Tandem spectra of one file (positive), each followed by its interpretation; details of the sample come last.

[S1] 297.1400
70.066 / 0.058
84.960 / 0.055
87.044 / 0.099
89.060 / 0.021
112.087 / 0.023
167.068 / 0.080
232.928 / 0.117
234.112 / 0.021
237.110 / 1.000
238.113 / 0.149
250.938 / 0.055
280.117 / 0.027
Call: Low-mass fragments fit 87.044 C4H7O2+, 70.066 C4H8N+. No confident formula. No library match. Elutes at 0.7 min.

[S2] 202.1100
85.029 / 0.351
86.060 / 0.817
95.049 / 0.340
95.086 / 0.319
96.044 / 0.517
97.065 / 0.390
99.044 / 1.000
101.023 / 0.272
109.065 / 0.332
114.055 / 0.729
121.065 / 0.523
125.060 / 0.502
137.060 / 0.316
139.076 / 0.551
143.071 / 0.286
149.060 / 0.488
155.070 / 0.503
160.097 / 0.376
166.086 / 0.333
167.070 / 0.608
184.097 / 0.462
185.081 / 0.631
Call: Low-mass fragments fit 95.086 C7H11+. No confident formula. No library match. Elutes at 0.7 min.

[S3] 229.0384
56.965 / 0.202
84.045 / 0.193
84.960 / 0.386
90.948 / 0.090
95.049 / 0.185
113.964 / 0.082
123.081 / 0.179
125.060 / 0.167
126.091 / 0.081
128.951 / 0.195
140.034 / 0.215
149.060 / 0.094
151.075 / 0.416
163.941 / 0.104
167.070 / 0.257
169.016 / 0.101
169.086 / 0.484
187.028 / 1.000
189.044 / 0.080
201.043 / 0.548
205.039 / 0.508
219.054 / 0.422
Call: Reads as calcium adduct ion (CaC9H12NO2Na+). (p = 0.56). Elutes at 0.8 min.

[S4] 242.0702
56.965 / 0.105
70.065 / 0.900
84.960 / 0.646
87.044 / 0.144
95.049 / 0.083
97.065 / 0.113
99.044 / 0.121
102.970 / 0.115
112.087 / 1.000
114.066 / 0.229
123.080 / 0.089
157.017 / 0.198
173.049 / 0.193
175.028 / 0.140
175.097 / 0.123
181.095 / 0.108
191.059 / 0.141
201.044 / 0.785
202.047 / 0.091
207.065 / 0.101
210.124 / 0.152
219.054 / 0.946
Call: Low-mass fragments fit 87.044 C4H7O2+, 70.065 C4H8N+. No confident formula. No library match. Elutes at 0.8 min.

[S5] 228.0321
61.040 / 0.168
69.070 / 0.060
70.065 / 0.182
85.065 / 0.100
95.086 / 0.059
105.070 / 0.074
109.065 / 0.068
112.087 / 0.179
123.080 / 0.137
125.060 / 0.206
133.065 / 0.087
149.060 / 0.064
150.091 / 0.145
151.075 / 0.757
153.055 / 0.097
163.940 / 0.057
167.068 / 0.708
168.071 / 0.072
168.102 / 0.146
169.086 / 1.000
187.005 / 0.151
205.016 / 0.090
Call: Low-mass fragments fit 105.070 C8H9+, 70.065 C4H8N+, 69.070 C5H9+. No confident formula. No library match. Elutes at 0.9 min.

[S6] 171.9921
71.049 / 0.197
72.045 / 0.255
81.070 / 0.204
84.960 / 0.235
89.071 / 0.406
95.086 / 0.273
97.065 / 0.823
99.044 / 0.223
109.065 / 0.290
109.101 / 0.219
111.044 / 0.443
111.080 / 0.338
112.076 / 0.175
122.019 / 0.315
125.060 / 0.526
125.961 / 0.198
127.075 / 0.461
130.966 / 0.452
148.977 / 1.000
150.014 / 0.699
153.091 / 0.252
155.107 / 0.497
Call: Likely inorganic or metal-containing ion. This scan alone may not settle the call. (p = 0.76). Elutes at 0.9 min.

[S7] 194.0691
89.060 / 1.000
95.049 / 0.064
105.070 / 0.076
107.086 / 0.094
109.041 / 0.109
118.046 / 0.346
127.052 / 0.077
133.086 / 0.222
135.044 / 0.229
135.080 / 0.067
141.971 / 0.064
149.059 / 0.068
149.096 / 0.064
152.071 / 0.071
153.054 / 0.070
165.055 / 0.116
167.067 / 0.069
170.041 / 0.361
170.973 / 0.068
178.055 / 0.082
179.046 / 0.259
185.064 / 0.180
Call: Low-mass fragments fit 89.060 C4H9O2+. No confident formula. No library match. Elutes at 1.1 min.

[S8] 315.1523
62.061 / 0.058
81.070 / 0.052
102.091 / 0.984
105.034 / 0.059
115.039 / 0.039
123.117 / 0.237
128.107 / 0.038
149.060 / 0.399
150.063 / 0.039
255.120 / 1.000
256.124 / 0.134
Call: Low-mass fragments fit 123.117 C9H15+, 81.070 C6H9+, 62.061 C2H8NO+. No confident formula. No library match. Elutes at 1.7 min.

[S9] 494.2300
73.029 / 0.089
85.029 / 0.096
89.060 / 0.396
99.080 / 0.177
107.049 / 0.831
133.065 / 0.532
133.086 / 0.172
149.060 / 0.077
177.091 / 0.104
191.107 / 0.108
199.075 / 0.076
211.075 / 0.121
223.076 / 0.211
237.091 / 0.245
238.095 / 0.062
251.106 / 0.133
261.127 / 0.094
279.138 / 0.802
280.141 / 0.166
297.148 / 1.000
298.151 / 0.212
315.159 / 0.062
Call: Low-mass fragments fit 89.060 C4H9O2+, 85.029 C4H5O2+, 73.029 C3H5O2+. No confident formula. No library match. Elutes at 2.4 min.

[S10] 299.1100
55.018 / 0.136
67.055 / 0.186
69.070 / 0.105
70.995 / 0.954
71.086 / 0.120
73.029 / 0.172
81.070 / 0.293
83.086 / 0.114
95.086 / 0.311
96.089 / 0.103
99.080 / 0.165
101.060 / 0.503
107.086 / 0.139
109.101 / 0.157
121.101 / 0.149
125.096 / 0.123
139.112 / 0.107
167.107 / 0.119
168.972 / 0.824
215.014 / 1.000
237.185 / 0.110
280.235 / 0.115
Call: Ion formula probably C14H19O7+. The call may need more than this one scan. Much of the strong signal is not assigned to this ion. Elutes at 3.4 min.

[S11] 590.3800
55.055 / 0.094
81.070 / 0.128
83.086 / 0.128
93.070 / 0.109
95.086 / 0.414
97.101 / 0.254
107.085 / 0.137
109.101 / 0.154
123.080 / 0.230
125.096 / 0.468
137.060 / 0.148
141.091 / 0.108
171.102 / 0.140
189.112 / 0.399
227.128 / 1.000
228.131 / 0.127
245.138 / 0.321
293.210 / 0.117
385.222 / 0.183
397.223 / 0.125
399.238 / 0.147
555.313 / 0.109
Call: Low-mass fragments fit 109.101 C8H13+, 107.085 C8H11+, 97.101 C7H13+, 95.086 C7H11+, 93.070 C7H9+, 83.086 C6H11+, 81.070 C6H9+, 55.055 C4H7+. Candidate ion formulas, none certain: C32H52N3O7+ (93% of fragment height). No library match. Elutes at 3.7 min.

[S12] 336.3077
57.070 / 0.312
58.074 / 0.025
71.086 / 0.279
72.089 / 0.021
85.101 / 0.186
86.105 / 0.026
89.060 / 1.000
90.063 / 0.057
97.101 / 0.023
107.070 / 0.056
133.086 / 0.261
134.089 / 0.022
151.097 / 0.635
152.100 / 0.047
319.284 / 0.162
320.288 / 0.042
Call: [M+NH4]+ of C18H38O4; probably Triethylene Glycol Monododecyl Ether, CCCCCCCCCCCCOCCOCCOCCO or a near isomer. Likely class: Organooxygen compounds. (p = 0.79). Elutes at 4.7 min.
Peak formulas, by exact mass: 57.070 = C4H9+; 71.086 = C5H11+; 85.101 = C6H13+; 107.070 = C4H11O3+; 151.097 = C6H15O4+; 319.284 = C18H39O4+ (NH3 lost)
Structure candidates for C18H38O4 [M+NH4]+, most likely first: Triethylene Glycol Monododecyl Ether, CCCCCCCCCCCCOCCOCCOCCO 79%; 2-[2-[2-(10-methylundecoxy)ethoxy]ethoxy]ethanol, CC(C)CCCCCCCCCOCCOCCOCCO 3%; other 18%

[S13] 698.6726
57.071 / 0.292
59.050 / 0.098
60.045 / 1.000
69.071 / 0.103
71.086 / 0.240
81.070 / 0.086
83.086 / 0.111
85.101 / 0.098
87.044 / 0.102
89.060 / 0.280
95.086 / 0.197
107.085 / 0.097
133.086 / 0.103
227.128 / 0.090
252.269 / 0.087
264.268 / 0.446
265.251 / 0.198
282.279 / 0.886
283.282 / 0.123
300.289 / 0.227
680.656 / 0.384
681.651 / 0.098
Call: Low-mass fragments fit 133.086 C6H13O3+, 107.085 C8H11+, 95.086 C7H11+, 89.060 C4H9O2+, 87.044 C4H7O2+, 85.101 C6H13+, 83.086 C6H11+, 81.070 C6H9+, 71.086 C5H11+, 69.071 C5H9+, 60.045 C2H6NO+, 59.050 C3H7O+, 57.071 C4H9+. No confident formula. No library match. Elutes at 5.8 min.

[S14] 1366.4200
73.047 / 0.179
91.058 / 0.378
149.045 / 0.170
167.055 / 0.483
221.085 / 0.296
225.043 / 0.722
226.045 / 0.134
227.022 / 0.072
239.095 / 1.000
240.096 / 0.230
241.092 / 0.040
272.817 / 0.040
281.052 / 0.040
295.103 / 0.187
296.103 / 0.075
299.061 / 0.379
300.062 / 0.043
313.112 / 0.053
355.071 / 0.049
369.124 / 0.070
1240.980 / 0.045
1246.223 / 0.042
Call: Likely siloxane background ion. (p = 0.95). Elutes at 6.0 min.

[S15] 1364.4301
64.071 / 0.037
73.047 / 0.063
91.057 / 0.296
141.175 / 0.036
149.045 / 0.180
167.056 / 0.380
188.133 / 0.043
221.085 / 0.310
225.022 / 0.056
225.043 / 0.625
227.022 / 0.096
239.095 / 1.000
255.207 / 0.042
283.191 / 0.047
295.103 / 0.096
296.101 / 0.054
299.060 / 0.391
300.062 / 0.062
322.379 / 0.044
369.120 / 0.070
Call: Likely siloxane background ion. (p = 0.95). Elutes at 6.0 min.

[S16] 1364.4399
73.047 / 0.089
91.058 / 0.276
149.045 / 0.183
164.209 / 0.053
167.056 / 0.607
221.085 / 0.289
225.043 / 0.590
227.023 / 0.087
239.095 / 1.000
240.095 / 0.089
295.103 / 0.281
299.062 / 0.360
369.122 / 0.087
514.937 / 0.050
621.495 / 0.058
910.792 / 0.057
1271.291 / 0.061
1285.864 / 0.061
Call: Likely siloxane background ion. (p = 0.95). Elutes at 6.8 min.

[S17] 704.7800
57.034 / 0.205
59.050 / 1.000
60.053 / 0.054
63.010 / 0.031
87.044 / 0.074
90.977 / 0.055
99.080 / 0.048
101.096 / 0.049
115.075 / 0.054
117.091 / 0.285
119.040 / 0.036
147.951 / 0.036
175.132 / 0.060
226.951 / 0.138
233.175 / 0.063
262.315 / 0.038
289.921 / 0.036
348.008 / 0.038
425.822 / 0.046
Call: Low-mass fragments fit 87.044 C4H7O2+, 59.050 C3H7O+, 57.034 C3H5O+. No confident formula. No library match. Elutes at 7.1 min.

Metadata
Species: Homo sapiens
Acquired on: Q Exactive
Time: day 5
Extract: ethanol-water (9:1)
Material: oral cavity swab
Method: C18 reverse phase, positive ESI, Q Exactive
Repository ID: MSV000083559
